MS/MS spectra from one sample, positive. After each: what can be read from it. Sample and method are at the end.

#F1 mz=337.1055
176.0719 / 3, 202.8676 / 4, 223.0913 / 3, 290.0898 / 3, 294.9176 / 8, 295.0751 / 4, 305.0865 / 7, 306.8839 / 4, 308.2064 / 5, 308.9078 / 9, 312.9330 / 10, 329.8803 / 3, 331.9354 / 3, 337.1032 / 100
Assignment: Best ion formula, uncertain: C18H18NaO5+. Another ion of the same compound would help confirm this. It comes off at 5.0 min.

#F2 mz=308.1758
106.0676 / 3, 116.0515 / 3, 134.0597 / 100 C8H8NO+, 135.0630 / 11, 144.0819 / 8 C10H10N+, 165.1046 / 5, 175.1224 / 5 C11H15N2+, 201.1034 / 2, 290.1693 / 3, 308.1756 / 71 C19H22N3O+ (precursor)
Assignment: [M+H]+ of C19H21N3O, probably Evodiamide, CNc1ccccc1C(=O)N(C)CCc1c[nH]c2ccccc12. It comes off at 5.2 min.
Chance of each structure for C19H21N3O [M+H]+: Evodiamide, CNc1ccccc1C(=O)N(C)CCc1c[nH]c2ccccc12 (0.74); not listed (0.26)

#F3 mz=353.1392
137.8353 / 11, 143.0069 / 10, 177.0327 / 16, 177.1294 / 11, 179.0310 / 10, 193.0498 / 9 C10H9O4+, 204.0379 / 9, 215.0676 / 25, 233.0796 / 100 C13H13O4+, 249.0414 / 10, 286.0496 / 11, 335.8787 / 10, 343.9699 / 10, 353.1407 / 48 C21H21O5+ (precursor)
Assignment: Likely formula C21H20O5 ([M+H]+, ion C21H21O5+). It comes off at 5.2 min.

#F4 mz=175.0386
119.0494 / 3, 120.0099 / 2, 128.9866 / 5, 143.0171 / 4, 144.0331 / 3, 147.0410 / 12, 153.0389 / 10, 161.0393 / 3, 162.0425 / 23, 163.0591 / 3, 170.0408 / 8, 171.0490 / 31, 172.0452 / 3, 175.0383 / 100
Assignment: Ion formula C10H7O3+; adduct and structure open. This scan alone may not settle the call. It comes off at 4.8 min.

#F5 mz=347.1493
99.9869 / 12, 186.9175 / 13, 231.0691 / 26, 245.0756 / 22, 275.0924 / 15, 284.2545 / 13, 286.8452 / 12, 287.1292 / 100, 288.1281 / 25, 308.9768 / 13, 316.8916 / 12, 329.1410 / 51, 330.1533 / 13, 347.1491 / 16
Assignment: Best ion formula, uncertain: C19H23O6+. This scan alone may not settle the call. It comes off at 5.2 min.

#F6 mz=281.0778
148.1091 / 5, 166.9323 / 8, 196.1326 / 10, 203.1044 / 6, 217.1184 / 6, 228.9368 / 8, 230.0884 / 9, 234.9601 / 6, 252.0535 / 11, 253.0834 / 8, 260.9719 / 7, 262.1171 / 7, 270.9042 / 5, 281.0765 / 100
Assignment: Ion formula C15H14NaO4+; adduct and structure open. Another ion of the same compound would help confirm this. It comes off at 4.9 min.

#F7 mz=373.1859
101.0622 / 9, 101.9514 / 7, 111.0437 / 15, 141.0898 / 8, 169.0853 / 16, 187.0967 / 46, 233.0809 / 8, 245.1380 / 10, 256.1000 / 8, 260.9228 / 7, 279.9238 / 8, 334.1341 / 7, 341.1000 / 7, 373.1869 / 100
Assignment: Ion formula C18H29O8+; adduct and structure open. This scan alone may not settle the call. It comes off at 5.3 min.

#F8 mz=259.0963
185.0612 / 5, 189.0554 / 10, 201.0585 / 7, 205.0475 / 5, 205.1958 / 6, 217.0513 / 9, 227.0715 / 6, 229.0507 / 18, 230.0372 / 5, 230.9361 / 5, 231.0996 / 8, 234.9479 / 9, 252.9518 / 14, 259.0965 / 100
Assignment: Ion formula C15H15O4+; adduct and structure open. It comes off at 4.9 min.

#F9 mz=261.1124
131.0507 / 4, 162.0320 / 10, 163.0335 / 4, 177.0544 / 7 C10H9O3+, 190.0236 / 12, 191.0298 / 7, 205.0491 / 100 C11H9O4+, 206.0514 / 20, 228.0700 / 5, 229.0502 / 6, 230.0600 / 4, 254.9639 / 9, 259.1020 / 7, 261.1116 / 82 C15H17O4+ (precursor)
Assignment: Likely formula C15H16O4 ([M+H]+, ion C15H17O4+). Likely class: Coumarins and derivatives. It comes off at 5.2 min.
Chance of each structure for C15H16O4 [M+H]+: 6-hydroxy-7-methoxy-3-(3-methylbut-2-enyl)chromen-2-one, COc1cc2oc(=O)c(CC=C(C)C)cc2cc1O (0.13); Cedrelopsin, COc1cc2ccc(=O)oc2c(CC=C(C)C)c1O (0.10); COc1cc2oc(=O)ccc2c(CC=C(C)C)c1O (0.08); 5-hydroxy-7-methoxy-6-(3-methylbut-2-enyl)chromen-2-one, COc1cc2oc(=O)ccc2c(O)c1CC=C(C)C (0.04); not listed (0.65)

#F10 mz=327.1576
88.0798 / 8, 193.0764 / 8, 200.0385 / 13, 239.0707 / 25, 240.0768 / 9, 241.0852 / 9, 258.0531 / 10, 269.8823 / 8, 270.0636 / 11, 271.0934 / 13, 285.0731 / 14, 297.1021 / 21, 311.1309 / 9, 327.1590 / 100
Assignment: Ion formula C20H23O4+; adduct and structure open. This scan alone may not settle the call. It comes off at 5.1 min.

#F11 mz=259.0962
131.0509 / 10, 187.0395 / 8 C11H7O3+, 189.0547 / 39 C11H9O3+, 190.0574 / 5, 191.0329 / 6 C10H7O4+, 199.0750 / 9 C13H11O2+, 205.0524 / 6, 217.0490 / 7 C12H9O4+, 229.0512 / 26 C13H9O4+, 230.0513 / 7, 231.0996 / 13 C14H15O3+, 234.9383 / 7, 252.9495 / 5, 259.0958 / 100 C15H15O4+ (precursor)
Assignment: Likely formula C15H14O4 ([M+H]+, ion C15H15O4+). Likely class: Coumarins and derivatives. It comes off at 4.9 min.

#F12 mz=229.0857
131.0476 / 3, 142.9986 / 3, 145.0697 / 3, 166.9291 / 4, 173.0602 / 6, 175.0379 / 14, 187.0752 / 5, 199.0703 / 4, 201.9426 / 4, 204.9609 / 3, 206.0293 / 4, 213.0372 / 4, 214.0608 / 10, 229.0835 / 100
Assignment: Ion formula C14H13O3+; adduct and structure open. It comes off at 5.1 min.

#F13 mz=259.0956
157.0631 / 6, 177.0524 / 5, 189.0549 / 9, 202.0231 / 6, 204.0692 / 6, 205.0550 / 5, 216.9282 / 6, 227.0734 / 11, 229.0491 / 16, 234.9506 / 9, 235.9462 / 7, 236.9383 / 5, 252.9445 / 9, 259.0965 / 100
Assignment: Best ion formula, uncertain: C15H15O4+. It comes off at 4.8 min.

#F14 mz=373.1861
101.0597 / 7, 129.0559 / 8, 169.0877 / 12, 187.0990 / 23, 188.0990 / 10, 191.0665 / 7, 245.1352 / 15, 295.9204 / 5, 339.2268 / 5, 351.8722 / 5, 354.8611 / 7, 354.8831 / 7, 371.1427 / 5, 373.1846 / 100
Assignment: Ion formula C18H29O8+; adduct and structure open. This scan alone may not settle the call. It comes off at 5.3 min.

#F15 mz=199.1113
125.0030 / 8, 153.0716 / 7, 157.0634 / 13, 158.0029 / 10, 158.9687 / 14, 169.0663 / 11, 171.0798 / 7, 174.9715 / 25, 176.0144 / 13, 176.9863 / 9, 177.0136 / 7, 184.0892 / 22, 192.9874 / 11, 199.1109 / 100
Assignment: Best ion formula, uncertain: C14H15O+. It comes off at 5.1 min.

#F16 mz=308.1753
116.0489 / 5 C8H6N+, 134.0598 / 100 C8H8NO+, 135.0621 / 8, 144.0798 / 8 C10H10N+, 165.0985 / 3, 175.1205 / 6, 290.1612 / 2, 308.1751 / 63 C19H22N3O+ (precursor)
Assignment: [M+H]+ of C19H21N3O, probably Evodiamide, CNc1ccccc1C(=O)N(C)CCc1c[nH]c2ccccc12. It comes off at 5.2 min.
Chance of each structure for C19H21N3O [M+H]+: Evodiamide, CNc1ccccc1C(=O)N(C)CCc1c[nH]c2ccccc12 (0.74); not listed (0.26)

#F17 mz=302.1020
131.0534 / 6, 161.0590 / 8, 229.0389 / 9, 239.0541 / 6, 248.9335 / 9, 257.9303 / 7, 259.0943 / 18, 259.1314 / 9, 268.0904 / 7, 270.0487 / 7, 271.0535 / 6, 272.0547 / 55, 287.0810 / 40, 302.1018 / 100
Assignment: Best ion formula, uncertain: C16H16NO5+. It comes off at 5.1 min.

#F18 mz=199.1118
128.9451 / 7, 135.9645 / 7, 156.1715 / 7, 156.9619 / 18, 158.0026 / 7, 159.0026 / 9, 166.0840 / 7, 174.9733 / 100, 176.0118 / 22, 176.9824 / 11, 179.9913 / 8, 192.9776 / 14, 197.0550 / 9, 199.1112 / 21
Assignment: Ion formula C14H15O+; adduct and structure open. This scan alone may not settle the call. Some main peaks are unassigned, so the spectrum may be mixed. It comes off at 5.2 min.

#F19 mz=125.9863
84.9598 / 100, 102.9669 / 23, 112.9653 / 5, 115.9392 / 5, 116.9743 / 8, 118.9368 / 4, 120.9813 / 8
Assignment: Probably not a sample metabolite as such: calcium adduct ion, CaC3H4NO2+. It comes off at 4.9 min.

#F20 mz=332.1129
149.0594 / 5 C9H9O2+, 230.0433 / 3 C12H8NO4+, 231.0533 / 2, 244.0305 / 2, 256.0627 / 3, 259.0432 / 3, 274.0703 / 6 C14H12NO5+, 284.0511 / 4, 288.0469 / 2, 302.0658 / 47 C15H12NO6+, 303.0688 / 11, 304.0728 / 2, 317.0878 / 15, 332.1127 / 100 C17H18NO6+ (precursor)
Assignment: [M+H]+ of C17H17NO6; a weak lead is Citibrasine, COc1c(OC)c(OC)c2c(c1O)c(=O)c1cccc(O)c1n2C or something close to it. Likely class: Quinolines and derivatives. It comes off at 5.1 min.
Chance of each structure for C17H17NO6 [M+H]+: Citibrasine, COc1c(OC)c(OC)c2c(c1O)c(=O)c1cccc(O)c1n2C (0.18); not listed (0.82)

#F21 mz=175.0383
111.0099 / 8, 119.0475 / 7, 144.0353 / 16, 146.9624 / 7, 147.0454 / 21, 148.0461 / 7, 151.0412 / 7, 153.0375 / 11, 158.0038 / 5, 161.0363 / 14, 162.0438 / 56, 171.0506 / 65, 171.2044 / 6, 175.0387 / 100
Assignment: Ion formula C10H7O3+; adduct and structure open. This scan alone may not settle the call. Some main peaks are unassigned, so the spectrum may be mixed. It comes off at 4.8 min.

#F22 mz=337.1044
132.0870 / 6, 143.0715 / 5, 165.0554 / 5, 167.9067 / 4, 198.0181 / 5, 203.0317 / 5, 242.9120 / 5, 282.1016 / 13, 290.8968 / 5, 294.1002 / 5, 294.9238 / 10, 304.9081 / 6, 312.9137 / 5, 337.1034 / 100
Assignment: Best ion formula, uncertain: C18H18NaO5+. Another ion of the same compound would help confirm this. It comes off at 5.0 min.

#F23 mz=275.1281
170.0760 / 2, 173.0957 / 3, 211.0772 / 6, 213.0562 / 12 C13H9O3+, 214.0601 / 9, 229.0860 / 100 C14H13O3+, 230.0904 / 11, 231.1052 / 2, 234.9500 / 4
Assignment: Best ion formula, uncertain: C16H19O4+. This scan alone may not settle the call. It comes off at 4.9 min.

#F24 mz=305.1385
116.0600 / 4, 144.0821 / 5, 201.0600 / 6, 213.0525 / 11, 227.0716 / 12 C14H11O3+, 229.0495 / 25, 230.0521 / 4, 230.9371 / 4, 243.0656 / 9 C14H11O4+, 259.0950 / 100 C15H15O4+, 259.1797 / 5, 260.0995 / 20, 261.1039 / 8, 270.9171 / 4
Assignment: Likely formula C17H20O5 ([M+H]+, ion C17H21O5+). It comes off at 5.2 min.

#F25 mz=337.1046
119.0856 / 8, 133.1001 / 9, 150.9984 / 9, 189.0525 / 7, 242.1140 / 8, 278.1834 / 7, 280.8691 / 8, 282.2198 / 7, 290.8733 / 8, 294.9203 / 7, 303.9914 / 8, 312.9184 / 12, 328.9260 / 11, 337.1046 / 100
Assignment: Ion formula C18H18NaO5+; adduct and structure open. Another ion of the same compound would help confirm this. It comes off at 5.0 min.

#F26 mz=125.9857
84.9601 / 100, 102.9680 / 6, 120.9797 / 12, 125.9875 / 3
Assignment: Probably not a sample metabolite as such: calcium adduct ion, CaC3H4NO2+. It comes off at 5.0 min.

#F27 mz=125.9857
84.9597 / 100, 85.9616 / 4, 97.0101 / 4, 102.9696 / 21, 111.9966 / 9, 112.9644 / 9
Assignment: Probably not a sample metabolite as such: calcium adduct ion, CaC3H4NO2+. It comes off at 5.0 min.

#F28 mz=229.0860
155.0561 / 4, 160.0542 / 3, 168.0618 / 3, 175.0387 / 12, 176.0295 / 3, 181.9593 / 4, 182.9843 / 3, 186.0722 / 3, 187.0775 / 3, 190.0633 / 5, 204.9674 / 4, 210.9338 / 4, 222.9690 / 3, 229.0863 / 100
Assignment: Best ion formula, uncertain: C14H13O3+. It comes off at 5.3 min.

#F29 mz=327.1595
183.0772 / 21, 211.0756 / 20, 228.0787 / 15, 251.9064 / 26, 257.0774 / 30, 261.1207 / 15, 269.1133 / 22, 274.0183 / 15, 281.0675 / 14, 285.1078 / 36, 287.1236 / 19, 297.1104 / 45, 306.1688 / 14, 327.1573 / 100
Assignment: Likely formula C20H22O4 ([M+H]+, ion C20H23O4+). Some main peaks are unassigned, so the spectrum may be mixed. It comes off at 5.2 min.

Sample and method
Sample origin: Citrus sinensis
Mass spectrometer: maXis 4G
Preparation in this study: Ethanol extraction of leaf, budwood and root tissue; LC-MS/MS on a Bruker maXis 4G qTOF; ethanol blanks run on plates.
Disease rating: 3.5
Setting: orchard grove
Extract: ethanol
Strain: Parson Brown scion
Genotype: rootstock Sour Orange
Health: Sick
Material: Roots
Title: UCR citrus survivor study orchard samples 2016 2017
